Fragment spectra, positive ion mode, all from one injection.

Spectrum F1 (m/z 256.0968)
m=62.0415 i=4 / m=68.9781 i=4 / m=79.0108 i=4 / m=115.0544 i=6 = C9H7+ / m=165.0702 i=10 = C13H9+ (C2H5NO3 lost) / m=168.0798 i=4 / m=180.0805 i=5 = C13H10N+ (C2H4O3 lost) / m=182.0964 i=100 = C13H12N+ (C2H2O3 lost) / m=210.0690 i=7 / m=210.0908 i=52 / m=228.1019 i=81 = C14H14NO2+ (CO lost) / m=256.0960 i=9 = precursor
Annotation?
Likely formula C15H13NO3 ([M+H]+, ion C15H14NO3+). RT = 3.2 min.
Candidates for C15H13NO3 [M+H]+, with the chance of each: 0.31 O=Cc1ccc2n1C(Cc1ccccc1)C(=O)OC2; 0.69 none of these

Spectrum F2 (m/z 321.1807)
m=57.0704 i=8 = C4H9+ / m=74.0970 i=100 = C4H12N+ / m=103.0776 i=6 / m=120.0810 i=11 = C8H10N+ / m=222.2774 i=5 / m=248.0919 i=27 = C13H14NO4+ (C4H11N lost)
Which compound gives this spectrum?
Likely formula C17H24N2O4 ([M+H]+, ion C17H25N2O4+). RT = 3.2 min

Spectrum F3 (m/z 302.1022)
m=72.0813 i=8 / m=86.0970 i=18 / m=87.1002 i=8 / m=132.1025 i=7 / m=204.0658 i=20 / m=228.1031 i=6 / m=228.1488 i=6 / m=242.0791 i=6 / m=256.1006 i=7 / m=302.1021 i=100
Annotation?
Composition C16H16NO5+; not identified further. A better scan would help confirm this. RT = 3.2 min

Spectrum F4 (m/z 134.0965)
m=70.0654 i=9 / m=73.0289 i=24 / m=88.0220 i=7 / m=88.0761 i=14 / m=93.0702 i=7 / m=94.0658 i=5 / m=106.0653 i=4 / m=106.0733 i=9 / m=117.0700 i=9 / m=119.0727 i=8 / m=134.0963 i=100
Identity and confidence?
Composition C9H12N+; not identified further. RT = 3.2 min

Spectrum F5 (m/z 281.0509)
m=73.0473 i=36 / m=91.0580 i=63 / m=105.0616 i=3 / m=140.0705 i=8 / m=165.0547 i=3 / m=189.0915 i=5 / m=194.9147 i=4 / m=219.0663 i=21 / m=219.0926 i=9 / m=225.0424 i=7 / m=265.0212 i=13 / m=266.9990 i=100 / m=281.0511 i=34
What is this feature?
Likely siloxane background ion. RT = 3.2 min

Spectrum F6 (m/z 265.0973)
m=126.9802 i=2 / m=206.0838 i=14 = C14H10N2+• / m=207.0920 i=3 = C14H11N2+ (C2H2O2 lost) / m=241.2032 i=2 / m=247.0863 i=13 = C16H11N2O+ (H2O lost) / m=265.0971 i=100 = precursor
Annotation?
Likely formula C16H12N2O2 ([M+H]+, ion C16H13N2O2+). RT = 3.2 min.
Candidates for C16H12N2O2 [M+H]+, with the chance of each: 0.41 Perlolyrine, OCc1ccc(-c2nccc3c2[nH]c2ccccc23)o1; 0.07 OCc1ccc(-c2nccc3[nH]c4ccccc4c23)o1; 0.03 2-oxo-2-(3-phenyl-2H-phthalazin-1-yl)acetaldehyde, O=CC(=O)C1=c2ccccc2=CN(c2ccccc2)N1; 0.49 none of these

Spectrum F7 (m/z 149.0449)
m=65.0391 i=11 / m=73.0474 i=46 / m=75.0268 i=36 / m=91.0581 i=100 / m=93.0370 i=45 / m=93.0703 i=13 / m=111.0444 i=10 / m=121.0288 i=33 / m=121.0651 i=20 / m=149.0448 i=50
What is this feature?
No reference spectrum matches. No confident formula. By mass alone: 111.0444 C6H7O2+. RT = 3.2 min

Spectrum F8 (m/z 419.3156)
m=57.0706 i=52 = C4H9+ / m=59.9389 i=3 / m=71.0861 i=100 = C5H11+ / m=85.1017 i=46 = C6H13+ / m=149.0234 i=78 = C8H5O3+ / m=217.8931 i=44 / m=303.3371 i=5
What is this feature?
Likely formula C26H42O4 ([M+H]+, ion C26H43O4+). Class: Benzene and substituted derivatives. RT = 3.2 min.
Candidates for C26H42O4 [M+H]+, with the chance of each: 0.30 Diisononyl phthalate, CC(C)CCCCCCOC(=O)c1ccccc1C(=O)OCCCCCCC(C)C; 0.05 Bis(3,5,5-trimethylhexyl) phthalate, CC(CCOC(=O)c1ccccc1C(=O)OCCC(C)CC(C)(C)C)CC(C)(C)C; 0.03 bis(2,4-dimethylheptyl) benzene-1,2-dicarboxylate, CCCC(C)CC(C)COC(=O)c1ccccc1C(=O)OCC(C)CC(C)CCC; 0.62 none of these

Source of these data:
Listed for the study as a whole: Botrytis cinerea, Bacillus subtilis
Acquired on: Q Exactive HF
Method: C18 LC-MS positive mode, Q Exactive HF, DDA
Data set: Botrytis-Bacillus - Interaction
